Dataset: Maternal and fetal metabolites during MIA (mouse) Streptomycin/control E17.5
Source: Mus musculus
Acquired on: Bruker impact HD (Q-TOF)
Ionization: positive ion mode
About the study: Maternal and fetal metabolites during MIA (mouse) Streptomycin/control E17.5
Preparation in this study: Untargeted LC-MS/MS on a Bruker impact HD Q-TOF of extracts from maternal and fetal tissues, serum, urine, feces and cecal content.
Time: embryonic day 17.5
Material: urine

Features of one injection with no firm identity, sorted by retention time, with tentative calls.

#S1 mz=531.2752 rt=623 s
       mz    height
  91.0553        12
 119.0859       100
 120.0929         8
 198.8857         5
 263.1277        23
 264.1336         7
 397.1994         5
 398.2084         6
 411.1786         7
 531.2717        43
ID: Small ions: 119.0859 C9H11+, 91.0553 C7H7+.

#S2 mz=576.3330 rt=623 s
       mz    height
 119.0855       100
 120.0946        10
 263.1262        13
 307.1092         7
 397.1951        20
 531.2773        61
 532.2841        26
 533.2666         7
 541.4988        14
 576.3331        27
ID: Precursor loses C2H7N to 531.2773. Small ions: 119.0855 C9H11+.

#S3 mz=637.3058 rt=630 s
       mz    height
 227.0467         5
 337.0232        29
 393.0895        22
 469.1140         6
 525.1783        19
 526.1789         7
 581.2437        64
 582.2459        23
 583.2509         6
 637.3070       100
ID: Best ion formula, uncertain: C33H51O8P2+.
Candidates for C33H50O8P2 [M+H]+, with the chance of each: CC(C)(C)c1ccc(OP2(=O)OCC3(CO2)COP(=O)(Oc2ccc(C(C)(C)C)cc2C(C)(C)C)OC3)c(C(C)(C)C)c1, p=0.29; none of these, p=0.71
Annotated peaks: 227.0467 C10H12O4P+; 393.0895 C15H23O8P2+; 525.1783 C25H35O8P2+; 581.2437 C29H43O8P2+ loss of C4H8; 637.3070 C33H51O8P2+ (precursor)

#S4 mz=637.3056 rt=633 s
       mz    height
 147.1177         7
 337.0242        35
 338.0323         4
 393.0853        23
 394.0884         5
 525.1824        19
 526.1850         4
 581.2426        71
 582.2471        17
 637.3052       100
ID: Best ion formula, uncertain: C33H51O8P2+.
Annotated peaks: 147.1177 C11H15+; 393.0853 C15H23O8P2+; 525.1824 C25H35O8P2+; 581.2426 C29H43O8P2+ loss of C4H8; 637.3052 C33H51O8P2+ (precursor)

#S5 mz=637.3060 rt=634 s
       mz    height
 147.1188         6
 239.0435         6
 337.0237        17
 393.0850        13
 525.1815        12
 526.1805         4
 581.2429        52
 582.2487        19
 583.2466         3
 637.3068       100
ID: Best ion formula, uncertain: C33H51O8P2+.
Candidates for C33H50O8P2 [M+H]+, with the chance of each: CC(C)(C)c1ccc(OP2(=O)OCC3(CO2)COP(=O)(Oc2ccc(C(C)(C)C)cc2C(C)(C)C)OC3)c(C(C)(C)C)c1, p=0.30; none of these, p=0.70
Annotated peaks: 239.0435 C4H17O7P2+; 393.0850 C15H23O8P2+; 525.1815 C25H35O8P2+; 581.2429 C29H43O8P2+ loss of C4H8; 637.3068 C33H51O8P2+ (precursor)

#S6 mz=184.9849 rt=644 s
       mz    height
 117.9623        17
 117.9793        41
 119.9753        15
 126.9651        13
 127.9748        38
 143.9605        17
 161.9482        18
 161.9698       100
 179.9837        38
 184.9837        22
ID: Reads as inorganic or metal-containing ion.

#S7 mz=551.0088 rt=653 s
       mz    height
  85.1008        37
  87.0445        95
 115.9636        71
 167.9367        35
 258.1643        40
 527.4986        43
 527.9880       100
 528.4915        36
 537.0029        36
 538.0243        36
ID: Small ions: 87.0445 C4H7O2+, 85.1008 C6H13+.

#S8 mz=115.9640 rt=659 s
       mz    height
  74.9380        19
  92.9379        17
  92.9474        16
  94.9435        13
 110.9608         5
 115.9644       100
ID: Reads as inorganic or metal-containing ion. This scan alone may not settle the call.

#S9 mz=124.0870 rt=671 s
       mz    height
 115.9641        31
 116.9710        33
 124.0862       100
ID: Best ion formula, uncertain: C6H10N3+. This scan alone may not settle the call.

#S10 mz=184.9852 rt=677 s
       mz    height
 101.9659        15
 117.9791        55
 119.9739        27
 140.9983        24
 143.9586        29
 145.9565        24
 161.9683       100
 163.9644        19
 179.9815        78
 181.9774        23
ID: Reads as inorganic or metal-containing ion.

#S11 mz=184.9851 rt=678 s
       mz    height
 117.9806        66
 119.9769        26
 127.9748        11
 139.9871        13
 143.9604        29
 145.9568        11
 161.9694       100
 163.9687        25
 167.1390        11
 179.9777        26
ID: Reads as inorganic or metal-containing ion.

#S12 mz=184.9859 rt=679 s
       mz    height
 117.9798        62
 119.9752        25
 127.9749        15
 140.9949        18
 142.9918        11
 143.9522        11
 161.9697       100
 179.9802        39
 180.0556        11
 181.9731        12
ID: Reads as inorganic or metal-containing ion.

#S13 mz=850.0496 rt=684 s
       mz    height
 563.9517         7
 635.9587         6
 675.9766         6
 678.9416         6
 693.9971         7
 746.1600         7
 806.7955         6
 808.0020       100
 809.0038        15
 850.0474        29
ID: Precursor loses C3H6 to 808.0020.

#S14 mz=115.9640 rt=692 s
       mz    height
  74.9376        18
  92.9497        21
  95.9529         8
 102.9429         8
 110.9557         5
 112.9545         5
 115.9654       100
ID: Reads as inorganic or metal-containing ion. This scan alone may not settle the call.

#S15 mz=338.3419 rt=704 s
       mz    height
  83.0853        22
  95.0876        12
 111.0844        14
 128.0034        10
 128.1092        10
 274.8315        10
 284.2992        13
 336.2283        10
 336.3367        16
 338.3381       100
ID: Small ions: 83.0853 C6H11+.

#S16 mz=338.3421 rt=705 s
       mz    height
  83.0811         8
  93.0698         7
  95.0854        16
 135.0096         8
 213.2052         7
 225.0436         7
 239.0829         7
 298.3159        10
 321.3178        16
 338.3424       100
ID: Best ion formula, uncertain: C22H44NO+.

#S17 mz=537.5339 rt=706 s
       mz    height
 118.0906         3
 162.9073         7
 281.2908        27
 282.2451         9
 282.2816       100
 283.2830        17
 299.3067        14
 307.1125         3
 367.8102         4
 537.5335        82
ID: Tentatively N-[2-(hexadecanoylamino)ethyl]hexadecanamide, CCCCCCCCCCCCCCCC(=O)NCCNC(=O)CCCCCCCCCCCCCCC or a related isomer (C34H68N2O2, [M+H]+). This scan alone may not settle the call.
Candidates for C34H68N2O2 [M+H]+, with the chance of each: N-[2-(hexadecanoylamino)ethyl]hexadecanamide, CCCCCCCCCCCCCCCC(=O)NCCNC(=O)CCCCCCCCCCCCCCC, p=0.70; none of these, p=0.30
Annotated peaks: 282.2451 C17H32NO2+; 282.2816 C18H36NO+; 299.3067 C18H39N2O+; 537.5335 C34H69N2O2+ (precursor)

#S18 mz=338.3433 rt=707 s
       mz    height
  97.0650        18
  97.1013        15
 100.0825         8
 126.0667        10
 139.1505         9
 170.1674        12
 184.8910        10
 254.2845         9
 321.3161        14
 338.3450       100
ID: Best ion formula, uncertain: C22H44NO+.

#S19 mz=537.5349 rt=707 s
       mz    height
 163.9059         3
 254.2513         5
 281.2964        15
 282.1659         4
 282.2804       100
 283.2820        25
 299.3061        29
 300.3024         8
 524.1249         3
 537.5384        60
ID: Tentatively N-[2-(hexadecanoylamino)ethyl]hexadecanamide, CCCCCCCCCCCCCCCC(=O)NCCNC(=O)CCCCCCCCCCCCCCC or a related isomer (C34H68N2O2, [M+H]+). This scan alone may not settle the call.
Candidates for C34H68N2O2 [M+H]+, with the chance of each: N-[2-(hexadecanoylamino)ethyl]hexadecanamide, CCCCCCCCCCCCCCCC(=O)NCCNC(=O)CCCCCCCCCCCCCCC, p=0.70; none of these, p=0.30
Annotated peaks: 281.2964 C18H37N2+; 282.2804 C18H36NO+; 299.3061 C18H39N2O+; 537.5384 C34H69N2O2+ (precursor)

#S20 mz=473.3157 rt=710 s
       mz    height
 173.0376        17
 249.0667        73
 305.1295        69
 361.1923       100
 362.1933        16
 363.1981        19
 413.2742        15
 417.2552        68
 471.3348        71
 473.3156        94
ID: Likely formula C29H45O3P ([M+H]+, ion C29H46O3P+). Class: Benzene and substituted derivatives. This scan alone may not settle the call.
Candidates for C29H45O3P [M+H]+, with the chance of each: CC(C)(C)c1ccc(OP(C)(=O)Oc2ccc(C(C)(C)C)cc2C(C)(C)C)c(C(C)(C)C)c1, p=0.20; bis(2,4-ditert-butylphenyl) methyl phosphite, COP(Oc1ccc(C(C)(C)C)cc1C(C)(C)C)Oc1ccc(C(C)(C)C)cc1C(C)(C)C, p=0.11; Cc1cc(C(C)(C)C)c(OP(O)Oc2ccc(C(C)(C)C)cc2C(C)(C)C)c(C(C)(C)C)c1, p=0.09; none of these, p=0.60
Annotated peaks: 249.0667 C13H14O3P+; 305.1295 C17H22O3P+; 361.1923 C21H30O3P+; 417.2552 C25H38O3P+ loss of C4H8; 473.3156 C29H46O3P+ (precursor)

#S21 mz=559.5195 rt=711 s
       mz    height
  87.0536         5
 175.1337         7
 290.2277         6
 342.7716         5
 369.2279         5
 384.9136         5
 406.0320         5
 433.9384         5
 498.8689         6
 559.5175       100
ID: Best ion formula, uncertain: C34H68N2NaO2+. This ion alone may not settle the call.

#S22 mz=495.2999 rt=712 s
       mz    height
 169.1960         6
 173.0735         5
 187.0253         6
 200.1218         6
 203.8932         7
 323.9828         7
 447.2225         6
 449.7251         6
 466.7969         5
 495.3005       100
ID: The ion is C29H45NaO3P+. This ion alone may not settle the call.

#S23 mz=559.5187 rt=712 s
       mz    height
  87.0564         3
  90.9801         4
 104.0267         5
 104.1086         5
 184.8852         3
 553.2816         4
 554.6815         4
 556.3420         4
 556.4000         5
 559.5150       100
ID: Best ion formula, uncertain: C34H68N2NaO2+. This ion alone may not settle the call.

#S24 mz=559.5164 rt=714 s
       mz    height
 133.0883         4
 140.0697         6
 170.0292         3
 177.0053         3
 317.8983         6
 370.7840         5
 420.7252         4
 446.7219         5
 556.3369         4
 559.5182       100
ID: Best ion formula, uncertain: C34H68N2NaO2+. This ion alone may not settle the call.

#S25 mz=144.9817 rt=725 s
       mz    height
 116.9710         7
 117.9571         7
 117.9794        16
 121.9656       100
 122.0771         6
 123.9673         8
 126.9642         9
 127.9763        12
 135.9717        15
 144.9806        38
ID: Reads as inorganic or metal-containing ion.

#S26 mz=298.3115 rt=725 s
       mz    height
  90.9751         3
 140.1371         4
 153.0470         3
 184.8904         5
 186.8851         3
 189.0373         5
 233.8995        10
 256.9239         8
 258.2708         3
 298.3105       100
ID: Best ion formula, uncertain: C19H40NO+.

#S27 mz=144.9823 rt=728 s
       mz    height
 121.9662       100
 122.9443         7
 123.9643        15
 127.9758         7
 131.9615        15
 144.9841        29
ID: Reads as inorganic or metal-containing ion.

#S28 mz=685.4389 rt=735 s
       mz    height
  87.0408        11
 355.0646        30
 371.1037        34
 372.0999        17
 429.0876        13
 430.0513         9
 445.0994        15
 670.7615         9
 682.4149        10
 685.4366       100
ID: Best ion formula, uncertain: C42H63NaO4P+. This ion alone may not settle the call.

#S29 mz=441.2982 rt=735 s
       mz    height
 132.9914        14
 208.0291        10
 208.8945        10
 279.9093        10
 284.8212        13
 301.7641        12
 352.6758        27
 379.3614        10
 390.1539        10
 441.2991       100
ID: Best ion formula, uncertain: C26H42NaO4+. This ion alone may not settle the call.

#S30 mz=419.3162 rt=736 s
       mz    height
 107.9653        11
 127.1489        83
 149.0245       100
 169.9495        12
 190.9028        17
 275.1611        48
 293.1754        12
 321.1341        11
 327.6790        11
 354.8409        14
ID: Likely Diisononyl phthalate, CC(C)CCCCCCOC(=O)c1ccccc1C(=O)OCCCCCCC(C)C or a close isomer (C26H42O4, [M+H]+). Class: Benzene and substituted derivatives. This scan alone may not settle the call.
Candidates for C26H42O4 [M+H]+, with the chance of each: Diisononyl phthalate, CC(C)CCCCCCOC(=O)c1ccccc1C(=O)OCCCCCCC(C)C, p=0.35; Bis(3,5,5-trimethylhexyl) phthalate, CC(CCOC(=O)c1ccccc1C(=O)OCCC(C)CC(C)(C)C)CC(C)(C)C, p=0.12; bis(3,3-dimethylheptan-2-yl) benzene-1,2-dicarboxylate, CCCCC(C)(C)C(C)OC(=O)c1ccccc1C(=O)OC(C)C(C)(C)CCCC, p=0.06; bis(4,5,5-trimethylhexyl) benzene-1,2-dicarboxylate, CC(CCCOC(=O)c1ccccc1C(=O)OCCCC(C)C(C)(C)C)C(C)(C)C, p=0.04; bis(4,6-dimethylheptyl) benzene-1,2-dicarboxylate, CC(C)CC(C)CCCOC(=O)c1ccccc1C(=O)OCCCC(C)CC(C)C, p=0.03; none of these, p=0.40
Annotated peaks: 127.1489 C9H19+; 149.0245 C8H5O3+; 293.1754 C17H25O4+

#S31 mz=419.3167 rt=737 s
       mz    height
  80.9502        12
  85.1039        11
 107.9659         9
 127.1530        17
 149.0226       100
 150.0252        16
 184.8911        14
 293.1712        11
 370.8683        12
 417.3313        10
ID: The ion is C26H43O4+. Much of the strong signal is not assigned to this ion.

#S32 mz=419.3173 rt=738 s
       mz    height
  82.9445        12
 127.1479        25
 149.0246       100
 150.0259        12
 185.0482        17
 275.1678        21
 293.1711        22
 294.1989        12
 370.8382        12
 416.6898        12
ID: Likely formula C26H42O4 ([M+H]+, ion C26H43O4+). Much of the strong signal is not assigned to this ion.

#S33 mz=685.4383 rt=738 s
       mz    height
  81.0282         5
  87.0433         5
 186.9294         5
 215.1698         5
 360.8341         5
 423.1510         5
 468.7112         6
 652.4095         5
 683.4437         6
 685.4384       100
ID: Best ion formula, uncertain: C42H63NaO4P+. This ion alone may not settle the call.

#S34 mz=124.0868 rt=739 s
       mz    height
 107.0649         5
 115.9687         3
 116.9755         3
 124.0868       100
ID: Likely formula C6H9N3 ([M+H]+, ion C6H10N3+).
